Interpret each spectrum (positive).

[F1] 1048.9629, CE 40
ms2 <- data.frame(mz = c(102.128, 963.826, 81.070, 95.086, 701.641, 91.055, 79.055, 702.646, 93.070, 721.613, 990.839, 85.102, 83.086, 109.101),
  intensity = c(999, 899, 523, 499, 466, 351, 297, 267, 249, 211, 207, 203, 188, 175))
By mass alone: 109.101 C8H13+, 102.128 C6H16N+, 95.086 C7H11+, 93.070 C7H9+, 91.055 C7H7+, 85.102 C6H13+, 83.086 C6H11+, 81.070 C6H9+, 79.055 C6H7+. Possible markers: 91.055 (benzyl or tropylium). No confident formula. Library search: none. Eluted at 1012 s.

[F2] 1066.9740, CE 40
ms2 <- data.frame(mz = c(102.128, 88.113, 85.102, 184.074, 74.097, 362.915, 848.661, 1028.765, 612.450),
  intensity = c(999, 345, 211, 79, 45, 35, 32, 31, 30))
By mass alone: 102.128 C6H16N+, 88.113 C5H14N+, 85.102 C6H13+. No confident formula. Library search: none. Eluted at 1010 s.

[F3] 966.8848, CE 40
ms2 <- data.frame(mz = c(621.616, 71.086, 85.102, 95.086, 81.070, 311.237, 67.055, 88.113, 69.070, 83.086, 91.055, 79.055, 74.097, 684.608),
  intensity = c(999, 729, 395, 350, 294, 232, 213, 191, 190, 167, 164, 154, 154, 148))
Best ion formula, uncertain: C63H116NO5+. Eluted at 1027 s.
Fragment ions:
m/z 684.608 C45H80O4+•
m/z 311.237 C22H31O+
m/z 95.086 C7H11+
m/z 91.055 C7H7+
m/z 85.102 C6H13+
m/z 83.086 C6H11+
m/z 81.070 C6H9+
m/z 79.055 C6H7+
m/z 71.086 C5H11+
m/z 69.070 C5H9+
m/z 67.055 C5H7+

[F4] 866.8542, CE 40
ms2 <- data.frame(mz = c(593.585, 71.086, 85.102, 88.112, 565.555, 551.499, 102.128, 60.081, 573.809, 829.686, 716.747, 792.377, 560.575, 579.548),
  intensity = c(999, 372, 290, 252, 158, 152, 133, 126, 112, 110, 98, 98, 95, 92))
Best ion formula, uncertain: C55H112NO5+. This scan alone may not settle the call. Eluted at 1036 s.

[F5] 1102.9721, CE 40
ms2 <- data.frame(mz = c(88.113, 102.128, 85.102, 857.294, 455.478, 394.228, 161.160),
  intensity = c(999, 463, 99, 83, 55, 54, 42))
Best ion formula, uncertain: C72H128NO6+. This scan alone may not settle the call. Eluted at 996 s.
Fragment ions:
m/z 85.102 C6H13+

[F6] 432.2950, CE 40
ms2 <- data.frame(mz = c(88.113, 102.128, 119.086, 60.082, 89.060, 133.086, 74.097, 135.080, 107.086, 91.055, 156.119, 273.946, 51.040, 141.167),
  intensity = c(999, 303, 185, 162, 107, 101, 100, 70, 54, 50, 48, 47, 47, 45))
Ranked ion formulas (unconfirmed): C22H42NO7+ (71% of fragment height). Assuming C22H42NO7+: fragment formulas: 133.086 C6H13O3+, 119.086 C9H11+, 107.086 C8H11+, 102.128 C6H16N+, 91.055 C7H7+, 89.060 C4H9O2+, 88.113 C5H14N+, 74.097 C4H12N+, 60.082 C3H10N+. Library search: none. The spectrum may be mixed. Eluted at 1002 s.

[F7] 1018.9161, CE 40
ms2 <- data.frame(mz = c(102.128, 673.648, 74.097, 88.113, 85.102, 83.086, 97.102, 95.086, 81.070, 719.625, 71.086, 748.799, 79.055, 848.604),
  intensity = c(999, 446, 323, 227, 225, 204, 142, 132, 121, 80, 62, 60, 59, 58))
Best ion formula, uncertain: C67H120NO5+. This ion alone may not settle the call. Eluted at 1024 s.
Fragment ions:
m/z 673.648 C45H85O3+
m/z 102.128 C6H16N+
m/z 97.102 C7H13+
m/z 95.086 C7H11+
m/z 88.113 C5H14N+
m/z 85.102 C6H13+
m/z 83.086 C6H11+
m/z 81.070 C6H9+
m/z 79.055 C6H7+
m/z 74.097 C4H12N+
m/z 71.086 C5H11+

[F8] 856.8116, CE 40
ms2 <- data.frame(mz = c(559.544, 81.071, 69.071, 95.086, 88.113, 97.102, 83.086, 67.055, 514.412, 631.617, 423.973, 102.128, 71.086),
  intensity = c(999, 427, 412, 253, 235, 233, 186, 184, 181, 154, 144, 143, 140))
By mass alone: 102.128 C6H16N+, 97.102 C7H13+, 95.086 C7H11+, 88.113 C5H14N+, 83.086 C6H11+, 81.071 C6H9+, 71.086 C5H11+, 69.071 C5H9+, 67.055 C5H7+. No confident formula. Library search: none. Eluted at 1006 s.

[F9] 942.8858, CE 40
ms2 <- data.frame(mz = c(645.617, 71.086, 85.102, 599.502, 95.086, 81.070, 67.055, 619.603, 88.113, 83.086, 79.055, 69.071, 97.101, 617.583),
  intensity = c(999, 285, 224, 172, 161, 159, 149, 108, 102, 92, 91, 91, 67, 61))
Best ion formula, uncertain: C61H116NO5+. This ion alone may not settle the call. Eluted at 1024 s.
Fragment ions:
m/z 645.617 C43H81O3+
m/z 619.603 C41H79O3+
m/z 97.101 C7H13+
m/z 95.086 C7H11+
m/z 88.113 C5H14N+
m/z 85.102 C6H13+
m/z 83.086 C6H11+
m/z 81.070 C6H9+
m/z 79.055 C6H7+
m/z 71.086 C5H11+
m/z 69.071 C5H9+
m/z 67.055 C5H7+

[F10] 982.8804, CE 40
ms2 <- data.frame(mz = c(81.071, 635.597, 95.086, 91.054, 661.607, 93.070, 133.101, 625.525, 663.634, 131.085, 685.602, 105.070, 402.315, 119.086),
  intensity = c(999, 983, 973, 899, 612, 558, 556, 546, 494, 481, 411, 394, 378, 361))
Best ion formula, uncertain: C63H116NO6+. Class: Glycerolipids. Eluted at 1013 s.
Fragment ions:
m/z 685.602 C44H79NO4+•
m/z 635.597 C41H79O4+
m/z 402.315 C29H40N+
m/z 133.101 C10H13+
m/z 131.085 C10H11+
m/z 119.086 C9H11+
m/z 105.070 C8H9+
m/z 95.086 C7H11+
m/z 93.070 C7H9+
m/z 91.054 C7H7+
m/z 81.071 C6H9+

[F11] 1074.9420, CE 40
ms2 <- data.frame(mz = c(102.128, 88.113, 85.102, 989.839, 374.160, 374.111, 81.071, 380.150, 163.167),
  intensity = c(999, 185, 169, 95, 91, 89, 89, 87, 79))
Best ion formula, uncertain: C70H124NO6+. Eluted at 1001 s.
Fragment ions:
m/z 374.160 C20H24NO6+
m/z 85.102 C6H13+
m/z 81.071 C6H9+

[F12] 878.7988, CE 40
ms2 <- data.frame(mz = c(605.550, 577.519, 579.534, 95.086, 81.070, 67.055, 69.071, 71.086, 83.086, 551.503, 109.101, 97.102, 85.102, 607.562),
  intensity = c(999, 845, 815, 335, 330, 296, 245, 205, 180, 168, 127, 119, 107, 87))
By mass alone: 109.101 C8H13+, 97.102 C7H13+, 95.086 C7H11+, 85.102 C6H13+, 83.086 C6H11+, 81.070 C6H9+, 71.086 C5H11+, 69.071 C5H9+, 67.055 C5H7+. No confident formula. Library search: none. The spectrum may be mixed. Eluted at 1001 s.

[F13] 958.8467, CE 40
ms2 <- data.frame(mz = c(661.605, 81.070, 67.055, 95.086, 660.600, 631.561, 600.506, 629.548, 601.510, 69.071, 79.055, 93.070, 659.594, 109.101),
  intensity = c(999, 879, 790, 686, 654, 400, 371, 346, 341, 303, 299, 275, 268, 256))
By mass alone: 109.101 C8H13+, 95.086 C7H11+, 93.070 C7H9+, 81.070 C6H9+, 79.055 C6H7+, 69.071 C5H9+, 67.055 C5H7+. No confident formula. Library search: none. The spectrum may be mixed. Eluted at 1001 s.

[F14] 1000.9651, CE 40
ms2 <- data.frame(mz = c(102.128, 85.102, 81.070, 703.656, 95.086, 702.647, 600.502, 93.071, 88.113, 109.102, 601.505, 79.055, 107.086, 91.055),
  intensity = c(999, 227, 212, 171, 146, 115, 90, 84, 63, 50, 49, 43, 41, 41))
By mass alone: 109.102 C8H13+, 102.128 C6H16N+, 95.086 C7H11+, 93.071 C7H9+, 88.113 C5H14N+, 85.102 C6H13+, 81.070 C6H9+. No confident formula. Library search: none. Eluted at 1023 s.

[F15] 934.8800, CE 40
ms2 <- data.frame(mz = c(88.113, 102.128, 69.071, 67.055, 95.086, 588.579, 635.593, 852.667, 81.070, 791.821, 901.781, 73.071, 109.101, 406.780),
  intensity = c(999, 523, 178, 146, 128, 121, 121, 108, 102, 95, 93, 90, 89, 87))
Best ion formula, uncertain: C59H116NO6+. Eluted at 1006 s.
Fragment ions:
m/z 791.821 C53H107O3+ (loss of C6H9NO3)
m/z 109.101 C8H13+
m/z 95.086 C7H11+
m/z 81.070 C6H9+
m/z 69.071 C5H9+
m/z 67.055 C5H7+

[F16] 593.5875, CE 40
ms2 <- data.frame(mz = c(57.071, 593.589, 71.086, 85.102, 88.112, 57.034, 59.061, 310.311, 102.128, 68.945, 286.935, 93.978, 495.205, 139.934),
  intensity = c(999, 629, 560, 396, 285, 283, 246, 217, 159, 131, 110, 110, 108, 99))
By mass alone: 102.128 C6H16N+, 88.112 C5H14N+, 85.102 C6H13+, 71.086 C5H11+, 59.061 C2H7N2+, 57.071 C4H9+, 57.034 C3H5O+. No confident formula. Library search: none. Eluted at 1036 s.

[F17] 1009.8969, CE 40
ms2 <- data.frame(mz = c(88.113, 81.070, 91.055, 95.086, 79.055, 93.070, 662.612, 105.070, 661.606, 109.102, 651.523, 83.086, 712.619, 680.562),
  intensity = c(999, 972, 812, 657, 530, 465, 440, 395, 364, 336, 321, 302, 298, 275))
Composition C65H118NO6+; not identified further. The selected precursor is its M+1 isotope peak. Eluted at 995 s.

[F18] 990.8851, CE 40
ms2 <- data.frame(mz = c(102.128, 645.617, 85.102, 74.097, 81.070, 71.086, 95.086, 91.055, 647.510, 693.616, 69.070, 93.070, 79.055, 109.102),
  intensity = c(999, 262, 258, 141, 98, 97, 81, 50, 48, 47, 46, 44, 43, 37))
Best ion formula, uncertain: C65H116NO5+. Eluted at 1012 s.
Fragment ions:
m/z 693.616 C47H81O3+
m/z 645.617 C43H81O3+
m/z 95.086 C7H11+
m/z 93.070 C7H9+
m/z 91.055 C7H7+
m/z 85.102 C6H13+
m/z 81.070 C6H9+
m/z 79.055 C6H7+
m/z 71.086 C5H11+
m/z 69.070 C5H9+

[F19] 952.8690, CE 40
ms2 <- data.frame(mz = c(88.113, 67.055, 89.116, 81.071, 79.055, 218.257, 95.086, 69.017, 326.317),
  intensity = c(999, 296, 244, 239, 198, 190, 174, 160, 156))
Best ion formula, uncertain: C62H114NO5+. Eluted at 998 s.
Fragment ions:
m/z 95.086 C7H11+
m/z 81.071 C6H9+
m/z 79.055 C6H7+
m/z 67.055 C5H7+

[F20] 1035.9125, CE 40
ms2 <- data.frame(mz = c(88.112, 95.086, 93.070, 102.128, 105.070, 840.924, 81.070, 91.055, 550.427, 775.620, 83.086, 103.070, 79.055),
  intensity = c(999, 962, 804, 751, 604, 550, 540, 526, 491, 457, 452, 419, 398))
Composition C67H120NO6+; not identified further. Class: Glycerolipids. The selected precursor is its M+1 isotope peak. Eluted at 995 s.

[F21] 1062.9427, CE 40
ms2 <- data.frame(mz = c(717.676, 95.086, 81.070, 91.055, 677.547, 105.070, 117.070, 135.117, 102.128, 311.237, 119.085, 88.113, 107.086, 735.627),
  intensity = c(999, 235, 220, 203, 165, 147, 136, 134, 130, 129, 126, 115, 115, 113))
C69H124NO6+; most likely C69H120O6 as [M+NH4]+. No structure assigned. Eluted at 1031 s.
Fragment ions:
m/z 735.627 C49H83O4+
m/z 717.676 C47H89O4+
m/z 311.237 C22H31O+
m/z 135.117 C10H15+
m/z 119.085 C9H11+
m/z 117.070 C9H9+
m/z 107.086 C8H11+
m/z 105.070 C8H9+
m/z 95.086 C7H11+
m/z 91.055 C7H7+
m/z 81.070 C6H9+

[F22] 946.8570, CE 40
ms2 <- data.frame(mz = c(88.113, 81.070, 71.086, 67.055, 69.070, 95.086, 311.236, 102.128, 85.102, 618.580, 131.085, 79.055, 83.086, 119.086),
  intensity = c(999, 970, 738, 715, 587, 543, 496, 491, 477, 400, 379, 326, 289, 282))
Best ion formula, uncertain: C63H112NO4+. This ion alone may not settle the call. The spectrum may be mixed. Eluted at 998 s.
Fragment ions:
m/z 618.580 C40H76NO3+
m/z 311.236 C22H31O+
m/z 131.085 C10H11+
m/z 119.086 C9H11+
m/z 102.128 C6H16N+
m/z 95.086 C7H11+
m/z 88.113 C5H14N+
m/z 85.102 C6H13+
m/z 83.086 C6H11+
m/z 81.070 C6H9+
m/z 79.055 C6H7+
m/z 71.086 C5H11+
m/z 69.070 C5H9+
m/z 67.055 C5H7+

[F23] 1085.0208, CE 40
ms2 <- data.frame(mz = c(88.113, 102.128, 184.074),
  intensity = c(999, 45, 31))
Best ion formula, uncertain: C70H134NO6+. Eluted at 1038 s.

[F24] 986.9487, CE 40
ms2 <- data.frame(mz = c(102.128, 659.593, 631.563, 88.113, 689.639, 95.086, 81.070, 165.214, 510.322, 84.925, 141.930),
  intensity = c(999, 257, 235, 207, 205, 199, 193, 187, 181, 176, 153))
By mass alone: 102.128 C6H16N+, 95.086 C7H11+, 88.113 C5H14N+, 81.070 C6H9+. No confident formula. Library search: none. Eluted at 1035 s.

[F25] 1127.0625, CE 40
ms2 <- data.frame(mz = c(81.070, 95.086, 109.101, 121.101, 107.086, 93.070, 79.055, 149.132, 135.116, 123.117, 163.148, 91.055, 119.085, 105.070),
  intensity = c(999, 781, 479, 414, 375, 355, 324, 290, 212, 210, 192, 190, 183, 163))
Best ion formula, uncertain: C80H136NO+. Eluted at 1033 s.
Fragment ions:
m/z 163.148 C12H19+
m/z 149.132 C11H17+
m/z 123.117 C9H15+
m/z 121.101 C9H13+
m/z 119.085 C9H11+
m/z 109.101 C8H13+
m/z 107.086 C8H11+
m/z 105.070 C8H9+
m/z 95.086 C7H11+
m/z 93.070 C7H9+
m/z 91.055 C7H7+
m/z 81.070 C6H9+
m/z 79.055 C6H7+
Ranked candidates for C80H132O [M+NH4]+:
Dolichol-16, CC(C)=CCCC(C)=CCCC(C)=CCCC(C)=CCCC(C)=CCCC(C)=CCCC(C)=CCCC(C)=CCCC(C)=CCCC(C)=CCCC(C)=CCCC(C)=CCCC(C)=CCCC(C)=CCCC(C)=CCCC(C)CCO, p=0.29
none of these, p=0.71

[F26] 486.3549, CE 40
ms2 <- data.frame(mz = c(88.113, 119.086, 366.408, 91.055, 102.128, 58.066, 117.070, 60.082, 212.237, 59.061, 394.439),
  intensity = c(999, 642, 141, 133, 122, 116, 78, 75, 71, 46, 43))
By mass alone: 119.086 C9H11+, 117.070 C9H9+, 102.128 C6H16N+, 91.055 C7H7+, 88.113 C5H14N+, 60.082 C3H10N+, 58.066 C3H8N+. Ranked ion formulas (unconfirmed): C30H48NO4+ (83% of fragment height); C28H49NNaO4+ (83% of fragment height); C25H48N3O6+ (88% of fragment height). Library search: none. The spectrum may be mixed. Eluted at 1002 s.

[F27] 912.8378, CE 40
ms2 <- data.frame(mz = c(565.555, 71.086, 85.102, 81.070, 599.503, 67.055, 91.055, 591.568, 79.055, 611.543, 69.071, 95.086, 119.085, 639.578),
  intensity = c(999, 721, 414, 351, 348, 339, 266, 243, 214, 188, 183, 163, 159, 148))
Best ion formula, uncertain: C59H110NO5+. Eluted at 1003 s.
Fragment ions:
m/z 611.543 C41H71O3+
m/z 599.503 C39H67O4+
m/z 565.555 C37H73O3+
m/z 119.085 C9H11+
m/z 95.086 C7H11+
m/z 91.055 C7H7+
m/z 85.102 C6H13+
m/z 81.070 C6H9+
m/z 79.055 C6H7+
m/z 71.086 C5H11+
m/z 69.071 C5H9+
m/z 67.055 C5H7+

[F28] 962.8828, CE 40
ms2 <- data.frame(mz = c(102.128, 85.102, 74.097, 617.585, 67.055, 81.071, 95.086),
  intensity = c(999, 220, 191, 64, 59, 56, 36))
By mass alone: 102.128 C6H16N+, 85.102 C6H13+, 81.071 C6H9+, 74.097 C4H12N+, 67.055 C5H7+. No confident formula. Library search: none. The spectrum may be mixed. Eluted at 1000 s.

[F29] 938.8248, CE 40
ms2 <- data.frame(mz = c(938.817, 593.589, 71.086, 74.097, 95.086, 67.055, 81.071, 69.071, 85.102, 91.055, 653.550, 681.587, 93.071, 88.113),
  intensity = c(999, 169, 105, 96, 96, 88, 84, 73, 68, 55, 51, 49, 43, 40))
Best ion formula, uncertain: C59H110NaO6+. The spectrum may be mixed. Eluted at 1014 s.

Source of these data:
Organism or sample type: Mus musculus
Acquired on: Thermo Q Exactive Plus Orbitrap
Sample: treatment: sham surgery (control); method: positive ion mode, reversed phase C18; genotype: Fgf21 floxed control (wild type); time: 3 days post-surgery; material: heart; surgery: Sham
Project: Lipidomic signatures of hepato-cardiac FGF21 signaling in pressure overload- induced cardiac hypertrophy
